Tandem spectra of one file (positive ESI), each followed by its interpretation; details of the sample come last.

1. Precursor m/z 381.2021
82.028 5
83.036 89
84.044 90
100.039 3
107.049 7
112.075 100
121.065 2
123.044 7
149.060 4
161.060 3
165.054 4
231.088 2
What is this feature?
Best ion formula, uncertain: C19H29N2O6+. Retention time: 7.6 min.
Peak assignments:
- 165.054: C9H9O3+
- 149.060: C9H9O2+
- 123.044: C7H7O2+
- 112.075: C6H10NO+
- 107.049: C7H7O+
- 84.044: C4H6NO+
- 82.028: C4H4NO+

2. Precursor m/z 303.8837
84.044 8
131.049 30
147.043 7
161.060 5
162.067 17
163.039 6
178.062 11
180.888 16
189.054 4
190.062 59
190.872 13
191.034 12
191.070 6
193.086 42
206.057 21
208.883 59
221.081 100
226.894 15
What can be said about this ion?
Reads as inorganic or metal-containing ion. A better scan would help confirm this. Retention time: 7.6 min.

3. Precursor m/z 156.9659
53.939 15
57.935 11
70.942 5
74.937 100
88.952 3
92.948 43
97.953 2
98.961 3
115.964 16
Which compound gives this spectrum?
Reads as inorganic or metal-containing ion. Retention time: 7.6 min.

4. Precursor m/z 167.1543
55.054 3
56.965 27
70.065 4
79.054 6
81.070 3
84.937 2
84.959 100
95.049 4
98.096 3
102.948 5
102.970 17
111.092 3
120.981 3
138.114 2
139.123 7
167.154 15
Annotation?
Best ion formula, uncertain: C10H19N2+. The call may need more than this one scan. Much of the strong signal is not assigned to this ion. Retention time: 7.6 min.

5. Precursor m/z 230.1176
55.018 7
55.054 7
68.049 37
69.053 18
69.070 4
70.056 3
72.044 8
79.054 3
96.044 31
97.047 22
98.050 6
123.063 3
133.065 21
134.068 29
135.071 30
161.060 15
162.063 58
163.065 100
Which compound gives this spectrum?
Ion formula C14H16NO2+; adduct and structure open. A better scan would help confirm this. Much of the strong signal is not assigned to this ion. Retention time: 7.6 min.

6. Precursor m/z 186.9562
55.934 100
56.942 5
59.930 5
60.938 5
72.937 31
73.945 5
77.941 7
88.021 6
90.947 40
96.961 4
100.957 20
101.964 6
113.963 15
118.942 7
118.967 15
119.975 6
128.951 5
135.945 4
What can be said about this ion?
Reads as inorganic or metal-containing ion. Retention time: 7.7 min.

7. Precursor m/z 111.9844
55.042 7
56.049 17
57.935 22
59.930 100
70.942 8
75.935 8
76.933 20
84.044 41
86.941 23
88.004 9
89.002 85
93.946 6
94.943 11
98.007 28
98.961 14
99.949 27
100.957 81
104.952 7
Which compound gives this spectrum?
Reads as inorganic or metal-containing ion. Retention time: 7.7 min.

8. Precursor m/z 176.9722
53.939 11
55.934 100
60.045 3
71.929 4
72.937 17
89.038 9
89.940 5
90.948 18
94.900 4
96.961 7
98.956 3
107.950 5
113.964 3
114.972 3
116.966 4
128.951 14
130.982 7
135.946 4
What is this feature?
Reads as inorganic or metal-containing ion. Retention time: 7.7 min.

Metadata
Sample origin: Piper
MS platform: Orbitrap ID-X
Preparation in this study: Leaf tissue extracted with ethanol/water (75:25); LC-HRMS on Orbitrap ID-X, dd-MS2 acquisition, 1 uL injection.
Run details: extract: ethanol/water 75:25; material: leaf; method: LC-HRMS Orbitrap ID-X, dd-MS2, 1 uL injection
Data set: Piper Plants LC-HRMS Screening
Repository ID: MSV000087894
